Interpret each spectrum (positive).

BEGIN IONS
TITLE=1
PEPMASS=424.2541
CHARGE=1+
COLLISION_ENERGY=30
67.7002 583
76.6092 516
89.0595 811 C4H9O2+
89.4548 641
133.0853 999 C6H13O3+
239.1491 643 C10H23O6+ (loss of C9H15NO3)
END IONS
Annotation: Best ion formula, uncertain: C19H38NO9+. This ion alone may not settle the call. Estimated probability 0.75. The spectrum may be mixed. RT = 977 s

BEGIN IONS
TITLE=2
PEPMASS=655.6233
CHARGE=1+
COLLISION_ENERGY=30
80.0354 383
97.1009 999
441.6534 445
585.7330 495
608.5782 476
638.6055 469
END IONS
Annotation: Likely inorganic or metal-containing ion. Estimated probability 0.65. RT = 978 s

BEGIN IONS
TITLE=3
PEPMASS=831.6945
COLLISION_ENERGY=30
88.1123 56 C5H14N+
97.1007 24
125.0005 20
184.0521 41
184.0731 999 C5H15NO4P+
185.0763 274
186.0775 160
241.0941 20
603.5675 137
END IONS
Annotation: C47H96N2O7P+; most likely C47H95N2O7P as [M+H]+. No structure assigned. Estimated probability 0.81. RT = 982 s

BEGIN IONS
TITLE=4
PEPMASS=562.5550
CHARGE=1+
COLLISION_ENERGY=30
61.8927 26
65.0136 27
81.0701 38
95.0851 34
113.0604 30
137.9341 29
222.2218 73 C15H28N+
224.2380 66
236.2369 323 C16H30N+
238.2216 48
238.2526 999 C16H32N+
239.2569 35
250.2528 890 C17H32N+
251.2575 31
254.2494 61
268.2618 138
544.5490 35
562.5589 95 C37H72NO2+ (precursor)
END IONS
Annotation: C37H72NO2+; most likely C37H73NO3 as [M+H-H2O]+. No structure assigned. Likely class: Sphingolipids. Estimated probability 0.91. RT = 993 s

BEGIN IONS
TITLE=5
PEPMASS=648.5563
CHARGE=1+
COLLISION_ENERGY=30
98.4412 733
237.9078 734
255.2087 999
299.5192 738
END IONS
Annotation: Best ion formula, uncertain: C40H74NO5+. This scan alone may not settle the call. Some main peaks are unassigned, so the spectrum may be mixed. RT = 995 s

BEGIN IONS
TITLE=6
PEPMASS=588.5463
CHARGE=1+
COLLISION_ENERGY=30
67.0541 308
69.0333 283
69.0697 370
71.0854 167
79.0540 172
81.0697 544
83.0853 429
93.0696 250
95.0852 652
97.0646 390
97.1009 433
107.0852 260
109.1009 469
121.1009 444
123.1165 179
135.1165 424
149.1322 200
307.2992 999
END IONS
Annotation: Ranked ion formulas (unconfirmed): C37H70N3O2+ (score 0.17, explains 100%). Small ions: 149.1322 C11H17+, 135.1165 C10H15+, 123.1165 C9H15+, 121.1009 C9H13+, 109.1009 C8H13+, 107.0852 C8H11+, 97.1009 C7H13+, 97.0646 C6H9O+, 95.0852 C7H11+, 93.0696 C7H9+, 83.0853 C6H11+, 81.0697 C6H9+, 79.0540 C6H7+, 71.0854 C5H11+, 69.0697 C5H9+, 69.0333 C4H5O+, 67.0541 C5H7+. RT = 996 s

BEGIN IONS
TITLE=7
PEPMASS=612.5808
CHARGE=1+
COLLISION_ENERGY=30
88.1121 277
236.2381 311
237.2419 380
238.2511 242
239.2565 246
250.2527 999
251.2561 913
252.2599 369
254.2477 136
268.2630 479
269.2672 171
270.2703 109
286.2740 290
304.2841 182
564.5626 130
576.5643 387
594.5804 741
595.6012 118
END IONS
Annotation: Small ions: 88.1121 C5H14N+. RT = 996 s

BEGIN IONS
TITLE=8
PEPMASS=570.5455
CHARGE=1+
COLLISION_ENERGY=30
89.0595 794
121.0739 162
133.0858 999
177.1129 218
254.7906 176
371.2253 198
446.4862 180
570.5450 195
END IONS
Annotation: Best ion formula, uncertain: C35H72NO4+. This scan alone may not settle the call. Estimated probability 0.77. RT = 997 s

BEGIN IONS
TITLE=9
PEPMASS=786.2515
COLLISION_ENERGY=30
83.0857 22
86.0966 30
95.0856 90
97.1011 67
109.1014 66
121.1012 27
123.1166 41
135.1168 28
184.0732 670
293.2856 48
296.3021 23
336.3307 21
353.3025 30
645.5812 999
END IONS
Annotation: Small ions: 109.1014 C8H13+, 97.1011 C7H13+, 95.0856 C7H11+. The spectrum may be mixed. RT = 1001 s

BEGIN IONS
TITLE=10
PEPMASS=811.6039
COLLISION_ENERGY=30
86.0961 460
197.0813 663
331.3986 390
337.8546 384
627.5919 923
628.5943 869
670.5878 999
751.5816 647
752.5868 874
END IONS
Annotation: Best ion formula, uncertain: C46H85NO8P+. RT = 1005 s

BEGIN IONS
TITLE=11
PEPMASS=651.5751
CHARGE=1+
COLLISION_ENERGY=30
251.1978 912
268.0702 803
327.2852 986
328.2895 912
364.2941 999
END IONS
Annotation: The ion is C40H76NO5+. The selected precursor is its M+1 isotope peak. RT = 1007 s

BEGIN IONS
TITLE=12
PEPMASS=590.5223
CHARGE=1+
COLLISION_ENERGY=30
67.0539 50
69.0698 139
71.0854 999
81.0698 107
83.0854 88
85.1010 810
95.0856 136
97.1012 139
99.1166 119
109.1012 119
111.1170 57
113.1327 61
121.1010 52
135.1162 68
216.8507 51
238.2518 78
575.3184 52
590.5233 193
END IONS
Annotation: Best ion formula, uncertain: C38H69O4+. RT = 1007 s

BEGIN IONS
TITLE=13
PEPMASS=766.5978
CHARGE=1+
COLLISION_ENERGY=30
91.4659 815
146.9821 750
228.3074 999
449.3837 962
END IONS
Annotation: The ion is C48H80NO6+. This scan alone may not settle the call. Some main peaks are unassigned, so the spectrum may be mixed. RT = 1009 s

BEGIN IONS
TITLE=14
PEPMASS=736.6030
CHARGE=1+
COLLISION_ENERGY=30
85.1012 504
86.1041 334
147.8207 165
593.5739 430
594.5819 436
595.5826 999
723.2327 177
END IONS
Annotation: Losses from the precursor: C2H8NO4P to 595.5826. Small ions: 85.1012 C6H13+. RT = 1009 s

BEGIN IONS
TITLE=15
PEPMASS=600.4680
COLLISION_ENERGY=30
89.0597 936 C4H9O2+
92.0225 293
133.0859 999 C6H13O3+
587.2909 278
END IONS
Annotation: Likely Polidocanol, CCCCCCCCCCCCOCCOCCOCCOCCOCCOCCOCCOCCOCCO or a close isomer (C30H62O10, [M+NH4]+). Likely class: Organooxygen compounds. Estimated probability 0.75. RT = 1012 s.
Ranked candidates for C30H62O10 [M+NH4]+: Polidocanol, CCCCCCCCCCCCOCCOCCOCCOCCOCCOCCOCCOCCOCCO: 0.32; CCCCCCOCCOCCOCCOCCOCCOCCOCCOCCOCCOCCCCCC: 0.06; CCCCCCCOCCOCCOCCOCCOCCOCCOCCOCCOCCOCCCCC: 0.05; other: 0.57

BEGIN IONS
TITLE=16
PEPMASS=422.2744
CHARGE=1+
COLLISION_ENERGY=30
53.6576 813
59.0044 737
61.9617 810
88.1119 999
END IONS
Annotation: Best ion formula, uncertain: C20H40NO8+. This ion alone may not settle the call. Some main peaks are unassigned, so the spectrum may be mixed. RT = 1016 s

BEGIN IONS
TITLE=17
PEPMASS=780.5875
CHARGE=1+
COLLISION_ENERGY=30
81.9503 60
83.0856 55 C6H11+
85.1011 120 C6H13+
97.1009 77 C7H13+
118.1224 197 C6H16NO+
120.9659 400
127.1478 47 C9H19+
145.9973 73 C2H6NNaO3P+
164.0081 791 C2H8NNaO4P+
184.0731 65
246.9899 52
457.2717 55 C24H42O6P+
617.5872 623 C41H77O3+ (loss of C2H7NNaO4P)
639.5698 294
657.5839 79
737.5463 999
738.5333 53
780.5859 417 C43H84NNaO7P+ (precursor)
END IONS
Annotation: The ion is C43H84NNaO7P+. This ion alone may not settle the call. Estimated probability 0.96. RT = 1021 s

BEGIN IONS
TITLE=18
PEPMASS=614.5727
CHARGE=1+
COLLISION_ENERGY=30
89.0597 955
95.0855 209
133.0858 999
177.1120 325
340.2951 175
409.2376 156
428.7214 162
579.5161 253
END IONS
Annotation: Small ions: 133.0858 C6H13O3+, 95.0855 C7H11+, 89.0597 C4H9O2+. The spectrum may be mixed. RT = 1022 s

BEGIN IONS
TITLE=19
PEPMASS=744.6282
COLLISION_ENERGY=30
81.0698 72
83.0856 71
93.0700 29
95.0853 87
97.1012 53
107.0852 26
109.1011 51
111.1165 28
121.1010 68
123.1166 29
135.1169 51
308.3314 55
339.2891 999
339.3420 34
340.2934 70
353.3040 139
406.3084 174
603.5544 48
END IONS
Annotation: Small ions: 135.1169 C10H15+, 121.1010 C9H13+, 109.1011 C8H13+, 97.1012 C7H13+, 95.0853 C7H11+, 83.0856 C6H11+, 81.0698 C6H9+. The spectrum may be mixed. RT = 1022 s

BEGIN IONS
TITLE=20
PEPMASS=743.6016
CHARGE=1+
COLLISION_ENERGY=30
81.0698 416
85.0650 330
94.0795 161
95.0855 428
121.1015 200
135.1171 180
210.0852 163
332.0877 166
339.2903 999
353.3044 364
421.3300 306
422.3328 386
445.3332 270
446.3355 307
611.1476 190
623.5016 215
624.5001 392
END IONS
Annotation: The ion is C46H80NO6+. Likely class: Glycerolipids. The selected precursor is its M+1 isotope peak. Estimated probability 0.93. RT = 1023 s

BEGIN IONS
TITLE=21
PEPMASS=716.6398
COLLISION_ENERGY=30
89.0597 649
97.1013 530 C7H13+
104.0710 422
116.9800 341
133.0858 999
209.1477 455
320.7109 377
325.2731 523 C20H37O3+
503.3159 377
524.9729 373
END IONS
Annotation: Best ion formula, uncertain: C42H86NO7+. The call may need more than this one scan. Estimated probability 0.74. RT = 1025 s

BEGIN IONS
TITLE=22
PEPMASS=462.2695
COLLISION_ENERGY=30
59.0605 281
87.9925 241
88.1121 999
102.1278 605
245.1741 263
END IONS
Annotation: Small ions: 102.1278 C6H16N+, 88.1121 C5H14N+, 59.0605 C2H7N2+. The spectrum may be mixed. RT = 1025 s

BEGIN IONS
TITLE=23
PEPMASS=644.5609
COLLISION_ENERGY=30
89.0597 934
133.0860 999
268.2985 256 C18H38N+
359.2574 570 C23H35O3+
426.7024 229
END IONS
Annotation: Best ion formula, uncertain: C41H74NO4+. Estimated probability 0.56. RT = 1031 s

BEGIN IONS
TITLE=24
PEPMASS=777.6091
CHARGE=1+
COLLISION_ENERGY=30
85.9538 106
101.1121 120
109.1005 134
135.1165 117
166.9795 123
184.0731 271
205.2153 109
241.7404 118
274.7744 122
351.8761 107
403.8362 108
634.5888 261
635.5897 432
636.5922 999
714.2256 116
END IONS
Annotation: Small ions: 135.1165 C10H15+, 109.1005 C8H13+. RT = 1031 s

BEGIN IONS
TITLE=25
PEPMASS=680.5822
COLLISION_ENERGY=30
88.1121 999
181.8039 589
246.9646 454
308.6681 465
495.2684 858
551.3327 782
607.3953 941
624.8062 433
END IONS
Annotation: Best ion formula, uncertain: C41H78NO6+. The call may need more than this one scan. Some main peaks are unassigned, so the spectrum may be mixed. The spectrum may be mixed. RT = 1031 s

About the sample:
Source: Caenorhabditis elegans
MS platform: Thermo Orbitrap ID-X Tribrid
Material: whole worms (day 1 adults)
Time: day 1 adult
Genotype: wild type
Method: positive mode lipidomics, C18
Medium: NGM plates with OP50, 51 mM NaCl
This injection: sample source: C.Elegans tissue
Project: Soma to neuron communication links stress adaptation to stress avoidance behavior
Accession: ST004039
